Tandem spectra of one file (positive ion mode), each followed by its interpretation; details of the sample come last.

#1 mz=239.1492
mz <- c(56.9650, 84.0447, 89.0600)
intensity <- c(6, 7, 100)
ion <- c(NA, NA, "C4H9O2+")
[M+H]+ of C10H22O6; a weak lead is pentaethylene glycol, OCCOCCOCCOCCOCCO or something close to it. Likely class: Organooxygen compounds. Collision energy 40.
Candidates for C10H22O6 [M+H]+, with the chance of each: pentaethylene glycol, OCCOCCOCCOCCOCCO: 0.43; none of these: 0.57

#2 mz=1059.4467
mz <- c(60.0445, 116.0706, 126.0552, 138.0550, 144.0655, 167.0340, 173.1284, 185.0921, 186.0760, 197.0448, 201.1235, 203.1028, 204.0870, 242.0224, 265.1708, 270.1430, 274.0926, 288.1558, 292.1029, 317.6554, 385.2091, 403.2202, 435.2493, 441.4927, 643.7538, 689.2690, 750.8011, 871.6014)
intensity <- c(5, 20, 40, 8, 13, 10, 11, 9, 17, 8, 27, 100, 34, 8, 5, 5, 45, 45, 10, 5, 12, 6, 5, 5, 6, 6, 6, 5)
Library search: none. No confident formula. Small ions: 173.1284 C8H17N2O2+, 144.0655 C6H10NO3+, 138.0550 C7H8NO2+, 126.0552 C6H8NO2+, 116.0706 C5H10NO2+, 60.0445 C2H6NO+. Collision energy 30.

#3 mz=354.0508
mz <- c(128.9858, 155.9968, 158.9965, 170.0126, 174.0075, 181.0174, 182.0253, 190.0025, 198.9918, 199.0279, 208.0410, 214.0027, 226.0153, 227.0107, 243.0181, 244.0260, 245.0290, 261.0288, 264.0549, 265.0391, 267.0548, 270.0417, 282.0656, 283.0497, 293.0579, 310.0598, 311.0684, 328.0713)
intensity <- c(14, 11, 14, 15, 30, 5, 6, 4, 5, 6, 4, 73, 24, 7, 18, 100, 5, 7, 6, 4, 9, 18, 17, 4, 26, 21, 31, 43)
Reads as metal adduct ion. Collision energy 30.

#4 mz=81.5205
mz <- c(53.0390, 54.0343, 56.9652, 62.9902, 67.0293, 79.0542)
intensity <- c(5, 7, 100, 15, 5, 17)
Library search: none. No confident formula. Collision energy 20.

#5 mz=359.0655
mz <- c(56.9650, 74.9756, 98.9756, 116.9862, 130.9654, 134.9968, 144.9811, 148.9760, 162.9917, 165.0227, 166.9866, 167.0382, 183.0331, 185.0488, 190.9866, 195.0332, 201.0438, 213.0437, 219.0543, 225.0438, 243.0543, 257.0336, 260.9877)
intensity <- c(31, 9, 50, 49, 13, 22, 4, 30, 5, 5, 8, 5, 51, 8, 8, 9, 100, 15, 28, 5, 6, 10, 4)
Probably not a sample metabolite as such: calcium adduct ion, CaC13H19O9+. Collision energy 40.

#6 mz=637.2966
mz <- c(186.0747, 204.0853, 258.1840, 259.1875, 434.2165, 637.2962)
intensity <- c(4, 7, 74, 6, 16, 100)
C31H45N2O12+; most likely C31H44N2O12 as [M+H]+. No structure assigned. Collision energy 20.

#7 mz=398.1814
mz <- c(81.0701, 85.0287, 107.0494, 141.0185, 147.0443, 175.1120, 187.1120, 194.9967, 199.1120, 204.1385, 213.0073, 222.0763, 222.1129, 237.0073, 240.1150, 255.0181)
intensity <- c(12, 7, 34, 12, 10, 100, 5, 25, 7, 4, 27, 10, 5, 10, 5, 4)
ion <- c("C6H9+", "C4H5O2+", "C7H7O+", "C6H5O4+", "C9H7O2+", "C12H15O+", "C13H15O+", NA, "C14H15O+", "C13H18NO+", NA, "C11H12NO4+", "C12H16NO3+", NA, NA, NA)
C19H28NO8+; most likely C19H27NO8 as [M+H]+. No structure assigned. Collision energy 40.
Candidates for C19H27NO8 [M+H]+, with the chance of each: NCC1CCCCC1(O)c1cccc(OC2OC(C(=O)O)C(O)C(O)C2O)c1 (in silico): 0.09; NCC1CCCCC1(OC1OC(C(=O)O)C(O)C(O)C1O)c1cccc(O)c1 (in silico): 0.03; none of these: 0.88

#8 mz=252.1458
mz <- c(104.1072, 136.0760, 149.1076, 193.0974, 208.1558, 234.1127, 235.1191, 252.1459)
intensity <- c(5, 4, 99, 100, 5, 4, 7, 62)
ion <- c("C5H14NO+", "C8H10NO+", "C9H13N2+", "C10H13N2O2+", "C10H18N5+", NA, "C11H15N4O2+", "C11H18N5O2+ (precursor)")
C11H18N5O2+; most likely C11H17N5O2 as [M+H]+. No structure assigned. Collision energy 25.

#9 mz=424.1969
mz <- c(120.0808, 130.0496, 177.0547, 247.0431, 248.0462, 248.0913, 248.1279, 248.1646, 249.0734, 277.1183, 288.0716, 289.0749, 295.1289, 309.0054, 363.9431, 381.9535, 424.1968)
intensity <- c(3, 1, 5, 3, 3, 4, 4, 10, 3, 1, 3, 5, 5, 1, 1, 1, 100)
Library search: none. No confident formula. Precursor loses C6H8O6 to 248.1646. Small ions: 130.0496 C5H8NO3+, 120.0808 C8H10N+. Collision energy 20.

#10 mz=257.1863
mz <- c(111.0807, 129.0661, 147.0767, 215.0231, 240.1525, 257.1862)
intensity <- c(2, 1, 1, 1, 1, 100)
ion <- c("C7H11O+", "C5H9N2O2+", "C5H11N2O3+", NA, NA, "C13H25N2O3+ (precursor)")
C13H25N2O3+; most likely C13H24N2O3 as [M+H]+. No structure assigned. Collision energy 10.

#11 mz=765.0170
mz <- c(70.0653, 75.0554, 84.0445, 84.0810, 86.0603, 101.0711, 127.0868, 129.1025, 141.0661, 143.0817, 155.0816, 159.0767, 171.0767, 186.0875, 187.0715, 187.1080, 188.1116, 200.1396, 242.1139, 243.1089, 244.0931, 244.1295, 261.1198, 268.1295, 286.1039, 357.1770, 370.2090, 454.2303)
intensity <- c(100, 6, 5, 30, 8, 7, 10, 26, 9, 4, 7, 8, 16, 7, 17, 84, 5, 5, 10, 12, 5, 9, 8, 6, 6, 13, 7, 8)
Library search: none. No confident formula. Small ions: 171.0767 C7H11N2O3+, 159.0767 C6H11N2O3+, 155.0816 C7H11N2O2+, 141.0661 C6H9N2O2+, 129.1025 C6H13N2O+, 127.0868 C6H11N2O+, 101.0711 C4H9N2O+, 86.0603 C4H8NO+, 84.0810 C5H10N+, 84.0445 C4H6NO+, 75.0554 C2H7N2O+, 70.0653 C4H8N+. Collision energy 40.

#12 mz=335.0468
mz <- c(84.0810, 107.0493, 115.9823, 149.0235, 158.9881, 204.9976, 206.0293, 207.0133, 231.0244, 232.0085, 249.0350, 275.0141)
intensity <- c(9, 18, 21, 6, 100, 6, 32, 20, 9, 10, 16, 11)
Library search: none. No confident formula. Small ions: 107.0493 C7H7O+, 84.0810 C5H10N+. Collision energy 40.

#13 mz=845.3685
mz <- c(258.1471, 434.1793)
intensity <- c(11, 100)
ion <- c("C14H21NNaO2+", "C20H29NNaO8+")
Best ion formula, uncertain: C40H58N2NaO16+. Collision energy 20.

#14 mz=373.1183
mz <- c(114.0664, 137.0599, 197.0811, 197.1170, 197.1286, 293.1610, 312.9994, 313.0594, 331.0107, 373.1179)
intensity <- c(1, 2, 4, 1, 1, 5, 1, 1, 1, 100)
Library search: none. Ranked ion formulas (unconfirmed): C14H21N4O6S+ (76% of fragment height). Precursor loses SO3 to 293.1610. Small ions: 137.0599 C8H9O2+, 114.0664 C4H8N3O+. Collision energy 10.

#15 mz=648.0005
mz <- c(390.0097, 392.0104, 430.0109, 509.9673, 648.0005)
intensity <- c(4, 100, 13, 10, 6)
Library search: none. Ranked ion formulas (unconfirmed): C18H20NO21P2+ (100% of fragment height). Collision energy 10.

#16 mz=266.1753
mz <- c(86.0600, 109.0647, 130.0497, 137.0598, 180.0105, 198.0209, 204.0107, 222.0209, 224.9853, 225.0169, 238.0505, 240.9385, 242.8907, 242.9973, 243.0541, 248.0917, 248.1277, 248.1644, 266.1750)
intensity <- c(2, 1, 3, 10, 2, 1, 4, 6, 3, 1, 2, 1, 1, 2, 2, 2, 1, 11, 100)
Ion formula C15H24NO3+; adduct and structure open. Collision energy 15.

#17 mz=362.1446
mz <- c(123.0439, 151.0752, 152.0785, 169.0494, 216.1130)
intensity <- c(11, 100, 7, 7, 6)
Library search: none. Ranked ion formulas (unconfirmed): C15H24NO9+ (68% of fragment height). If right, neutral C15H20O9, [M+NH4]+. Under C15H24NO9+: peaks explained: 169.0494 C8H9O4+, 151.0752 C9H11O2+, 123.0439 C7H7O2+. Collision energy 30.

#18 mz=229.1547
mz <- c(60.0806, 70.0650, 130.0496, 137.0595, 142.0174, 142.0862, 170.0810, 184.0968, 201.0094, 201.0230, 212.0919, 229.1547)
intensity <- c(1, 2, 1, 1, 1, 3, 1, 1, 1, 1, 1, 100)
ion <- c("C3H10N+", "C4H8N+", "C5H8NO3+", "C8H9O2+", NA, "C7H12NO2+", "C8H12NO3+", "C9H14NO3+", NA, NA, NA, "C11H21N2O3+ (precursor)")
Best ion formula, uncertain: C11H21N2O3+. The call may need more than this one scan. Collision energy 20.

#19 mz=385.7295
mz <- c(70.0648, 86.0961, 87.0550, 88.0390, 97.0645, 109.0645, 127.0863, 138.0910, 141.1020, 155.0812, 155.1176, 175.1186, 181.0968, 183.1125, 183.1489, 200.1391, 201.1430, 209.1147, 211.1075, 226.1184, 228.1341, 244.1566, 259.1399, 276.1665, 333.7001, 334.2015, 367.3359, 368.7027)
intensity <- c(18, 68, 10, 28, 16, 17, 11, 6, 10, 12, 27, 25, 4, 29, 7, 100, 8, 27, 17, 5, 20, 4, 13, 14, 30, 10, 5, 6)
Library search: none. No confident formula. Small ions: 141.1020 C7H13N2O+, 109.0645 C7H9O+, 97.0645 C6H9O+, 88.0390 C3H6NO2+, 87.0550 C3H7N2O+, 86.0961 C5H12N+, 70.0648 C4H8N+. Collision energy 30.

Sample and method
Study organism: Homo sapiens
Data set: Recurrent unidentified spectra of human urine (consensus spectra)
